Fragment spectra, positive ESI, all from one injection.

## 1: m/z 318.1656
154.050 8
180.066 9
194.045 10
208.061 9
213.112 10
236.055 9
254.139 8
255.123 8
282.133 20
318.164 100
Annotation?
By mass alone: 154.050 C7H8NO3+. Eluted at 2.3 min.

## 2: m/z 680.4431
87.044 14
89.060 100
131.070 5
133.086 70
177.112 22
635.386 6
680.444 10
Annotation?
C30H66NO15+; most likely C30H62O15 as [M+NH4]+. No structure assigned. Class: Organooxygen compounds. Eluted at 2.4 min.
Annotated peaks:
- 87.044 C4H7O2+
- 89.060 C4H9O2+
- 131.070 C6H11O3+
- 133.086 C6H13O3+
- 177.112 C8H17O4+
- 635.386 C28H59O15+
- 680.444 C30H66NO15+ precursor
Ranked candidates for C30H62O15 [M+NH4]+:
- CCOCCOCCOCCOCCOCCOCCOCCOCCOCCOCCOCCOCCOCCOCCO 43%
- OCCOCCOCCOCCOCCOCCOCCCCOCCOCCOCCOCCOCCOCCOCCO 17%
- none of these 40%

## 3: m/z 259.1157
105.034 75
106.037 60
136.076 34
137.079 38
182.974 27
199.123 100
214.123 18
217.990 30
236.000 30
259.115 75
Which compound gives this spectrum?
By mass alone: 136.076 C8H10NO+. Possible markers: 136.076 (tyrosine immonium). Eluted at 2.4 min.

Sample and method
Organism or sample type: Homo sapiens
MS platform: Q Exactive
Material: tooth powder
Clinical group: no disease reported
Extract: methanol-water (1:1)
Method: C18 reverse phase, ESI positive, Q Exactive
Data set: phase2 1000 teeth
